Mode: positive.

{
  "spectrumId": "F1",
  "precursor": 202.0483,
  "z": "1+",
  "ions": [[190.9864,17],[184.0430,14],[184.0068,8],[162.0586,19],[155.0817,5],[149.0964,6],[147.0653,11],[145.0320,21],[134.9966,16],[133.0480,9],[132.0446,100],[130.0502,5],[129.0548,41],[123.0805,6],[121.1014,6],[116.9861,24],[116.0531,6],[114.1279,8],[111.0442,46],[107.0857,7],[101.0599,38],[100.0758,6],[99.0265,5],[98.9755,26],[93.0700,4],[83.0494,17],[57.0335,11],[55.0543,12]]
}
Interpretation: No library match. No formula scored well. Low-mass fragments fit 129.0548 C6H9O3+, 111.0442 C6H7O2+, 83.0494 C5H7O+, 57.0335 C3H5O+, 55.0543 C4H7+. RT = 69 s

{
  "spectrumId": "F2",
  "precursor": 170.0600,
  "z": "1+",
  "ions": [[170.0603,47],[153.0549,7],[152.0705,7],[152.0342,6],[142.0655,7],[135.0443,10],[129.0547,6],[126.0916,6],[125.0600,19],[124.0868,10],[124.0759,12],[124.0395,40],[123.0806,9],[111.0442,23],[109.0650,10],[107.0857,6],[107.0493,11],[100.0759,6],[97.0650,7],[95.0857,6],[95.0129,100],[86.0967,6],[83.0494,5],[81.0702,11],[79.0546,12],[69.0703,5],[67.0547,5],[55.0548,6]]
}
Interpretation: Best ion formula, uncertain: C11H8NO+. Possibly formed in the source. Some main peaks are unassigned, so the spectrum may be mixed. RT = 64 s

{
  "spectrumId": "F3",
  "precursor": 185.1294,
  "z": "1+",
  "ions": [[185.1287,19,"C9H17N2O2+ precursor"],[167.1068,3],[149.0963,3],[143.1181,13,"C7H15N2O+ (C2H2O lost)"],[139.1117,3],[139.0757,4],[139.0394,2],[138.0912,2],[127.0948,2],[126.0915,100,"C7H12NO+ (C2H5NO lost)"],[125.1074,24,"C7H13N2+ (C2H4O2 lost)"],[121.1014,4],[121.0650,4],[115.0867,2],[113.0597,2],[110.9901,8],[109.0649,3],[107.0857,5,"C8H11+ (CH6N2O2 lost)"],[100.0758,7,"C5H10NO+ (C4H7NO lost)"],[98.0602,6,"C5H8NO+ (C4H9NO lost)"],[93.0700,4,"C7H9+ (C2H8N2O2 lost)"],[85.0286,4],[84.9599,6],[83.0858,3],[79.0545,3]]
}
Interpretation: Likely formula C9H16N2O2 ([M+H]+, ion C9H17N2O2+). (p = 0.80). RT = 68 s.
Candidates for C9H16N2O2 [M+H]+, with the chance of each: N-[3-(2-oxopyrrolidin-1-yl)propyl]acetamide, CC(=O)NCCCN1CCCC1=O: 35% | other: 65%

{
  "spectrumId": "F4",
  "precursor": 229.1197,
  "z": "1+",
  "ions": [[229.1225,8],[211.1081,23,"C10H15N2O3+ (H2O lost)"],[185.1287,29,"C9H17N2O2+ (CO2 lost)"],[184.1338,6],[183.1130,36,"C9H15N2O2+ (CH2O2 lost)"],[155.1181,18,"C8H15N2O+ (C2H2O3 lost)"],[150.0551,10,"C8H8NO2+ (C2H9NO2 lost)"],[147.1170,6],[147.0765,7,"C5H11N2O3+ (C5H6O lost)"],[143.1181,4,"C7H15N2O+ (C3H2O3 lost)"],[142.0866,5,"C7H12NO2+ (C3H5NO2 lost)"],[141.1024,8,"C7H13N2O+ (C3H4O3 lost)"],[138.0916,5,"C8H12NO+ (C2H5NO3 lost)"],[130.0500,56,"C5H8NO3+ (C5H9NO lost)"],[129.0659,8,"C5H9N2O2+ (C5H8O2 lost)"],[126.0915,29,"C7H12NO+ (C3H5NO3 lost)"],[125.1074,13,"C7H13N2+ (C3H4O4 lost)"],[118.0863,10,"C5H12NO2+ (C5H5NO2 lost)"],[116.0707,100,"C5H10NO2+ (C5H7NO2 lost)"],[115.0504,10,"C4H7N2O2+ (C6H10O2 lost)"],[100.0757,10,"C5H10NO+ (C5H7NO3 lost)"],[99.0918,9,"C5H11N2+ (C5H6O4 lost)"],[86.0966,70,"C5H12N+ (C5H5NO4 lost)"],[84.0446,28,"C4H6NO+ (C6H11NO3 lost)"],[72.0811,20,"C4H10N+ (C6H7NO4 lost)"],[70.0655,52,"C4H8N+ (C6H9NO4 lost)"],[69.0703,5,"C5H9+ (C5H8N2O4 lost)"],[55.0549,5,"C4H7+ (C6H10N2O4 lost)"]]
}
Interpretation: Likely formula C10H16N2O4 ([M+H]+, ion C10H17N2O4+). Class: Carboxylic acids and derivatives. This scan alone may not settle the call. (p = 0.75). RT = 48 s

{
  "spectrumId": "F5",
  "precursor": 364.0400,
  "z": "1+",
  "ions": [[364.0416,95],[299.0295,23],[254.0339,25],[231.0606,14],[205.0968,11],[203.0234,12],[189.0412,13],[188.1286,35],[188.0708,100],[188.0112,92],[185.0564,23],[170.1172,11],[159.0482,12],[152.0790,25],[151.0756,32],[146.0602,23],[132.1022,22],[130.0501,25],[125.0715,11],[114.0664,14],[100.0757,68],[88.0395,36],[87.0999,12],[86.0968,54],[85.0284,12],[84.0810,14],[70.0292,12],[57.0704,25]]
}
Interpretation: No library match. No formula scored well. Low-mass fragments fit 132.1022 C6H14NO2+, 130.0501 C5H8NO3+, 125.0715 C6H9N2O+, 114.0664 C4H8N3O+, 88.0395 C3H6NO2+, 86.0968 C5H12N+, 85.0284 C4H5O2+, 84.0810 C5H10N+, 70.0292 C3H4NO+, 57.0704 C4H9+. Often a marker: 86.0968 (leucine or isoleucine immonium); isomers are possible. RT = 56 s

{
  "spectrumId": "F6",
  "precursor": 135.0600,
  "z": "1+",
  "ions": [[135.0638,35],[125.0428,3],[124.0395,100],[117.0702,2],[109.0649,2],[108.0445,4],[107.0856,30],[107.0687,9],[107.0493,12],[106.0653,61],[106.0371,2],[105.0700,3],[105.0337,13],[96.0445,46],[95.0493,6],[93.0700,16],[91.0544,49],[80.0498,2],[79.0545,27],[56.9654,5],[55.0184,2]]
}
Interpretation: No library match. No formula scored well. RT = 65 s

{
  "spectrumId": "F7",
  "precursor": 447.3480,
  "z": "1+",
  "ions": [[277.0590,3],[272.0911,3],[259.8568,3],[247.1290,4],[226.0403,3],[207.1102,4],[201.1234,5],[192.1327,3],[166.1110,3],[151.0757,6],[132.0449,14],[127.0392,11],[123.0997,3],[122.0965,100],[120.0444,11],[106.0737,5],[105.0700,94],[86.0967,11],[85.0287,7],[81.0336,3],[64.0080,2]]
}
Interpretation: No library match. No formula scored well. Low-mass fragments fit 127.0392 C6H7O3+, 122.0965 C8H12N+, 105.0700 C8H9+, 86.0967 C5H12N+, 85.0287 C4H5O2+. RT = 51 s

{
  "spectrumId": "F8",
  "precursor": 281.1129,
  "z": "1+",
  "ions": [[281.1138,12,"C13H17N2O5+ precursor"],[236.1118,2],[235.1080,38,"C12H15N2O3+ (CH2O2 lost)"],[218.0817,4],[189.1025,5,"C11H13N2O+ (C2H4O4 lost)"],[166.0865,42,"C9H12NO2+ (C4H5NO3 lost)"],[149.0601,2],[131.0493,2],[130.0651,3],[130.0502,2],[121.0844,4],[120.0809,100,"C8H10N+ (C5H7NO5 lost)"],[88.0395,3],[74.0240,10,"C2H4NO2+"],[70.0292,32,"C3H4NO+"]]
}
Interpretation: [M+H]+ of C13H16N2O5; best candidate, uncertain: beta-aspartyl-phenylalanine, NC(CC(=O)NC(Cc1ccccc1)C(=O)O)C(=O)O. (p = 0.62). RT = 71 s.
Candidates for C13H16N2O5 [M+H]+, with the chance of each: beta-aspartyl-phenylalanine, NC(CC(=O)NC(Cc1ccccc1)C(=O)O)C(=O)O: 62% | Asp-Phe, NC(CC(=O)O)C(=O)NC(Cc1ccccc1)C(=O)O: 5% | other: 33%

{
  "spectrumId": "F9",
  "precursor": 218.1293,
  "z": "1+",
  "ions": [[218.1296,12,"C12H16N3O+ precursor"],[200.1283,3],[200.0917,5],[190.0504,3],[187.0870,6,"C11H11N2O+ (CH5N lost)"],[175.1235,3],[174.0553,2],[172.0970,9],[159.0920,6,"C10H11N2+ (C2H5NO lost)"],[154.0863,15],[146.0601,2],[140.0706,2],[137.0600,6],[125.0711,6,"C6H9N2O+ (C6H7N lost)"],[118.0864,6],[101.0598,2],[101.0235,9],[100.0759,9,"C5H10NO+ (C7H6N2 lost)"],[100.0396,3],[99.0918,5,"C5H11N2+ (C7H5NO lost)"],[97.0762,17,"C5H9N2+ (C7H7NO lost)"],[86.0967,3],[72.0812,23,"C4H10N+ (C8H6N2O lost)"],[70.0655,7,"C4H8N+ (C8H8N2O lost)"],[58.0657,5,"C3H8N+ (C9H8N2O lost)"],[56.0501,100,"C3H6N+ (C9H10N2O lost)"],[55.0548,2]]
}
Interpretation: Likely Noramidopyrine, CNc1c(C)n(C)n(-c2ccccc2)c1=O (C12H15N3O, [M+H]+). (p = 0.78). RT = 57 s.
Candidates for C12H15N3O [M+H]+, with the chance of each: Noramidopyrine, CNc1c(C)n(C)n(-c2ccccc2)c1=O: 78% | other: 22%

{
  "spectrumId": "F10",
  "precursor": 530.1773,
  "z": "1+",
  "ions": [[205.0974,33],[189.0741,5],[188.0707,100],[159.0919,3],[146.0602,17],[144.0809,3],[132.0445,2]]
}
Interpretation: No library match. Tentative formulas, best first: C25H28N3O10+, score 0.10. RT = 67 s

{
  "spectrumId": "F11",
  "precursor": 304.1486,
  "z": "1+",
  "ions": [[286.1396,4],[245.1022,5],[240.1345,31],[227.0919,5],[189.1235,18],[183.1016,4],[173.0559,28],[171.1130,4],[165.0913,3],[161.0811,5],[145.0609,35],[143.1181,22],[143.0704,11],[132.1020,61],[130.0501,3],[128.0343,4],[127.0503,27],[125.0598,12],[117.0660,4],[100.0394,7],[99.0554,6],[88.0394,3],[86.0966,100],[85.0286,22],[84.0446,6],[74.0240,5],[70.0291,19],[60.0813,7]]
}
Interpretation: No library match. No formula scored well. Low-mass fragments fit 173.0559 C6H9N2O4+, 145.0609 C5H9N2O3+, 143.1181 C7H15N2O+, 143.0704 C7H11O3+, 132.1020 C6H14NO2+, 127.0503 C5H7N2O2+, 125.0598 C7H9O2+, 100.0394 C4H6NO2+, 99.0554 C4H7N2O+, 86.0966 C5H12N+, 85.0286 C4H5O2+, 84.0446 C4H6NO+, 74.0240 C2H4NO2+, 70.0291 C3H4NO+, 60.0813 C3H10N+. Often a marker: 86.0966 (leucine or isoleucine immonium), 85.0286 (the acylcarnitine marker); isomers are possible. RT = 60 s

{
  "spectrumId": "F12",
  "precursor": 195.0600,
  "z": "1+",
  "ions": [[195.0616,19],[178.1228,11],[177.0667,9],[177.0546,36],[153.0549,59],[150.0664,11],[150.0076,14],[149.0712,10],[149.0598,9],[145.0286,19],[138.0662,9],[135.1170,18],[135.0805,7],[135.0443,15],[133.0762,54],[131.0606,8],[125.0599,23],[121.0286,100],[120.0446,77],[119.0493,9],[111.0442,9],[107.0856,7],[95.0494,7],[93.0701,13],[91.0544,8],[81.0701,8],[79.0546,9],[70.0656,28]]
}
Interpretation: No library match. No formula scored well. Low-mass fragments fit 133.0762 C8H9N2+, 131.0606 C8H7N2+, 107.0856 C8H11+, 95.0494 C6H7O+, 93.0701 C7H9+, 91.0544 C7H7+, 81.0701 C6H9+, 79.0546 C6H7+, 70.0656 C4H8N+. Often a marker: 70.0656 (proline immonium); isomers are possible. RT = 71 s

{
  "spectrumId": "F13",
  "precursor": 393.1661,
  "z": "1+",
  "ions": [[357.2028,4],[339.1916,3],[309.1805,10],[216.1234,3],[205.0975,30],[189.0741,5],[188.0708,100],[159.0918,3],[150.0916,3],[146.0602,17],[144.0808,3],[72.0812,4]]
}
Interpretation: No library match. Tentative formulas, best first: C19H25N2O7+, score 0.49. RT = 70 s

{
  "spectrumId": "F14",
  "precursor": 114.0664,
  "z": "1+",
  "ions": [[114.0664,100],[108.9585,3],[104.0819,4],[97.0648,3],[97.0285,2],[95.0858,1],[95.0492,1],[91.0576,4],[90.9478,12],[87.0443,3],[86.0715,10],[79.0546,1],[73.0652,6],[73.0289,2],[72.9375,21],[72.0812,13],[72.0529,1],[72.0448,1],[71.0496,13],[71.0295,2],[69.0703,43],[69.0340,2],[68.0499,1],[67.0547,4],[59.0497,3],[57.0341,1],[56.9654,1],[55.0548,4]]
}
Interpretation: Best ion formula, uncertain: C4H8N3O+. This scan alone may not settle the call. RT = 72 s

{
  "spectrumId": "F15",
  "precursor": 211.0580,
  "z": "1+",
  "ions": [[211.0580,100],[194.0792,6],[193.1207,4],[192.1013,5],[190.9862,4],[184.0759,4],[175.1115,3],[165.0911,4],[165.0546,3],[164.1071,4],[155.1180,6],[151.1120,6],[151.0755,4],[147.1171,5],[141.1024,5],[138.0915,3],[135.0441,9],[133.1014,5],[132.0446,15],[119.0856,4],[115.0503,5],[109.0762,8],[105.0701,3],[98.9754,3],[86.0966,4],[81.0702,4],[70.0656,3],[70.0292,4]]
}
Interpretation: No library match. No formula scored well. Low-mass fragments fit 115.0503 C4H7N2O2+, 81.0702 C6H9+, 70.0292 C3H4NO+. RT = 60 s

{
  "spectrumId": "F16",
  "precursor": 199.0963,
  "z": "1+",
  "ions": [[199.0957,23,"C10H15O4+ precursor"],[181.0859,35,"C10H13O3+ (H2O lost)"],[163.0756,24,"C10H11O2+ (2 H2O lost)"],[157.1338,40],[154.0858,11],[153.1388,66],[153.0914,52,"C9H13O2+ (CH2O2 lost)"],[152.1072,10],[152.0819,12],[140.1071,100],[140.0469,14,"C7H8O3+•"],[139.0755,13,"C8H11O2+ (C2H4O2 lost)"],[135.0807,54,"C9H11O+ (CH2O2 + H2O lost)"],[125.0962,11,"C8H13O+ (C2H2O3 lost)"],[121.0650,9,"C8H9O+ (C2H6O3 lost)"],[117.0698,12,"C9H9+ (CH6O4 lost)"],[109.0650,21,"C7H9O+ (C3H6O3 lost)"],[107.0857,21,"C8H11+ (C2H4O4 lost)"],[98.0602,15],[95.0856,10,"C7H11+ (C3H4O4 lost)"],[95.0493,11,"C6H7O+ (C4H8O3 lost)"],[93.0700,34,"C7H9+ (C3H6O4 lost)"],[91.0544,10,"C7H7+ (C3H8O4 lost)"],[81.0701,11,"C6H9+ (C4H6O4 lost)"],[81.0338,17,"C5H5O+ (C5H10O3 lost)"],[79.0545,14,"C6H7+ (C4H8O4 lost)"],[74.0968,19],[72.0812,10]]
}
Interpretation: Best ion formula, uncertain: C10H15O4+. (p = 0.73). RT = 68 s

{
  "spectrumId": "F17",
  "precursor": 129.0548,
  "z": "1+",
  "ions": [[129.0547,31,"C6H9O3+ precursor"],[111.0442,26,"C6H7O2+ (H2O lost)"],[101.0599,39,"C5H9O2+ (CO lost)"],[100.0474,3],[97.0076,3],[87.0443,3],[84.0810,5],[84.0446,76],[83.0858,6],[83.0605,18],[83.0494,61,"C5H7O+ (CH2O2 lost)"],[71.0496,2],[69.0702,4],[69.0339,31,"C4H5O+ (C2H4O2 lost)"],[67.0546,2],[59.0497,23,"C3H7O+ (C3H2O2 lost)"],[58.0656,2],[57.0341,8,"C3H5O+ (C3H4O2 lost)"],[56.9654,3],[56.0582,3],[56.0500,2],[55.0548,100,"C4H7+ (C2H2O3 lost)"]]
}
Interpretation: Likely formula C6H8O3 ([M+H]+, ion C6H9O3+). Class: Lactones. (p = 0.77). RT = 49 s.
Candidates for C6H8O3 [M+H]+, with the chance of each: Oxepane-2,7-dione, O=C1CCCCC(=O)O1: 14% | other: 86%

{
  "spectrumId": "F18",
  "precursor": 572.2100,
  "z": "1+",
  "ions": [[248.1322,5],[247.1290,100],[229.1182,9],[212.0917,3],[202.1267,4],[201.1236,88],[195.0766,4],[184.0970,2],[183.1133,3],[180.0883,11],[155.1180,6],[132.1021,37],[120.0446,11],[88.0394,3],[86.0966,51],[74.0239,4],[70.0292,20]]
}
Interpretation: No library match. Tentative formulas, best first: C25H38N3O8S2+, score 0.11. Low-mass fragments fit 155.1180 C8H15N2O+, 132.1021 C6H14NO2+, 86.0966 C5H12N+, 70.0292 C3H4NO+. Often a marker: 86.0966 (leucine or isoleucine immonium); isomers are possible. RT = 46 s

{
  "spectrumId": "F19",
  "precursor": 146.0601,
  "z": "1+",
  "ions": [[146.0602,66,"C9H8NO+ precursor"],[130.0501,3],[128.1071,2],[122.0194,9],[119.0685,5],[119.0494,3],[118.0653,100,"C8H8N+ (CO lost)"],[104.0708,3],[101.0599,4],[100.1123,2],[99.0443,3],[91.0544,9,"C7H7+ (C2HNO lost)"],[86.0966,23],[85.0649,2],[84.0446,3],[81.0702,3],[76.0396,2],[76.0219,4],[55.0548,6]]
}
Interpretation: The ion is C9H8NO+. This scan alone may not settle the call. (p = 0.98). RT = 59 s

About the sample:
Organism or sample type: Homo sapiens
Acquired on: Q Exactive
Study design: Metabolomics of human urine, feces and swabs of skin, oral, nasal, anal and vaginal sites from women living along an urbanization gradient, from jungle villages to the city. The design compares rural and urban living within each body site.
Clinical group: healthy
Extract: methanol
Material: urine
Method: C18 positive ESI, Q Exactive
Project: Amerindians UrbanizationGradient
